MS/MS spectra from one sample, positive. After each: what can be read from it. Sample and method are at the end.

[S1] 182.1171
55.018 : 22, 100.957 : 22, 118.967 : 126, 122.096 : 1000 = C8H12N+, 123.099 : 57
140.068 : 78, 140.951 : 52, 141.983 : 43, 164.107 : 106 = C10H14NO+, 182.117 : 396 = C10H16NO2+ (precursor)
Result: C10H16NO2+; most likely C10H15NO2 as [M+H]+. No structure assigned. This scan alone may not settle the call. RT 247 s.

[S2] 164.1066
51.904 : 32, 94.081 : 45, 100.024 : 305, 113.963 : 64, 118.034 : 47
122.096 : 1000 = C8H12N+, 136.076 : 98 = C8H10NO+, 148.086 : 58, 164.106 : 261 = C10H14NO+ (precursor)
Result: C10H14NO+; most likely C10H13NO as [M+H]+. No structure assigned. This scan alone may not settle the call. RT 246 s.
Ranked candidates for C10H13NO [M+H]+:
N-(4-methylcyclohepta-1,3,6-trien-1-yl)acetamide, CC(=O)NC1=CC=C(C)CC=C1, p=4%
N-(2,4-Dimethylphenyl)acetamide, CC(=O)Nc1ccc(C)cc1C, p=3%
1-(2,3-Dihydro-5-methyl-1H-pyrrolizin-7-yl)ethanone, CC(=O)c1cc(C)n2c1CCC2, p=3%
not listed, p=90%

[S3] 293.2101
67.054 : 306 = C5H7+, 69.070 : 111 = C5H9+, 71.049 : 124 = C4H7O+, 79.054 : 94 = C6H7+, 81.070 : 514 = C6H9+
83.085 : 83 = C6H11+, 91.054 : 133 = C7H7+, 93.070 : 298 = C7H9+, 95.049 : 89 = C6H7O+, 95.085 : 331 = C7H11+
105.070 : 139 = C8H9+, 107.085 : 132 = C8H11+, 108.081 : 443, 109.101 : 350 = C8H13+, 121.101 : 324 = C9H13+
123.118 : 71, 133.101 : 84 = C10H13+, 135.117 : 121 = C10H15+, 149.095 : 68, 151.111 : 138 = C10H15O+
168.102 : 1000, 247.208 : 104, 275.201 : 134 = C18H27O2+, 293.209 : 864 = C18H29O3+ (precursor)
Result: Ion formula C18H29O3+; adduct and structure open. RT 257 s.

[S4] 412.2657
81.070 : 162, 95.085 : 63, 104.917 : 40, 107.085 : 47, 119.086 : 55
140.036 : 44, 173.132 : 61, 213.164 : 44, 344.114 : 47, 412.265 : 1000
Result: Fragments with one fitting formula: 173.132 C13H17+, 119.086 C9H11+, 107.085 C8H11+, 95.085 C7H11+, 81.070 C6H9+. Formula candidates: C26H38NOS+ (score 0.21, explains 71%); C20H39NNaO6+ (score 0.15, explains 71%). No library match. RT 276 s.

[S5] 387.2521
82.916 : 39, 91.055 : 49, 101.905 : 43, 109.101 : 46 = C8H13+, 121.101 : 44 = C9H13+
133.101 : 54 = C10H13+, 147.117 : 63 = C11H15+, 173.096 : 104 = C12H13O+, 175.112 : 74 = C12H15O+, 187.111 : 56 = C13H15O+
254.944 : 60, 301.139 : 45, 346.854 : 55, 351.234 : 99, 369.241 : 1000 = C24H33O3+
370.243 : 99, 387.252 : 388 = C24H35O4+ (precursor)
Result: C24H35O4+; most likely C24H34O4 as [M+H]+. No structure assigned. Likely class: Steroids and steroid derivatives. RT 288 s.
Ranked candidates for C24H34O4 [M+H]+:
CC(C=CC(=O)O)C1CCC2C3C(=O)C=C4CC(O)CCC4(C)C3CCC12C (in silico), p=14%
12alpha-hydroxy-3-oxochola-4,6-dien-24-oate, CC(CCC(=O)O)C1CCC2C3C=CC4=CC(=O)CCC4(C)C3CC(O)C12C, p=10%
not listed, p=76%

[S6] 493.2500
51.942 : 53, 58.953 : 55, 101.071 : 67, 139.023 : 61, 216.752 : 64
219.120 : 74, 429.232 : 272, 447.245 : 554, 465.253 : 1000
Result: Losses from the precursor: CH2O2 to 447.245. Fragments with one fitting formula: 101.071 C4H9N2O+. Formula: undetermined. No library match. RT 281 s.

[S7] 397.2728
60.903 : 41, 83.114 : 43, 93.069 : 73 = C7H9+, 95.086 : 51 = C7H11+, 105.070 : 79 = C8H9+
107.085 : 63 = C8H11+, 117.070 : 44 = C9H9+, 119.086 : 60 = C9H11+, 121.101 : 56 = C9H13+, 131.086 : 63 = C10H11+
135.117 : 67 = C10H15+, 145.101 : 46 = C11H13+, 147.117 : 42 = C11H15+, 159.117 : 1000 = C12H15+, 161.133 : 193 = C12H17+
173.132 : 183 = C13H17+, 176.176 : 52, 178.980 : 47, 278.338 : 51, 379.308 : 53
397.273 : 528 = C26H37O3+ (precursor)
Result: Tentative composition C26H37O3+. RT 289 s.

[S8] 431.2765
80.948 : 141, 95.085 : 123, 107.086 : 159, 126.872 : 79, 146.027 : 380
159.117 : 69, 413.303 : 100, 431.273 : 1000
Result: Fragments with one fitting formula: 107.086 C8H11+, 95.085 C7H11+. Formula: undetermined. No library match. RT 259 s.

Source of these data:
Source: Rattus
MS platform: Q Exactive
Preparation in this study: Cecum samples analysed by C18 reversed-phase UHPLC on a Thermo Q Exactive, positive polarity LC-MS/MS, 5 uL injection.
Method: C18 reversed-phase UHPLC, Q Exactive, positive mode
Material: cecum
Title: SEED - Rat Cecum
Repository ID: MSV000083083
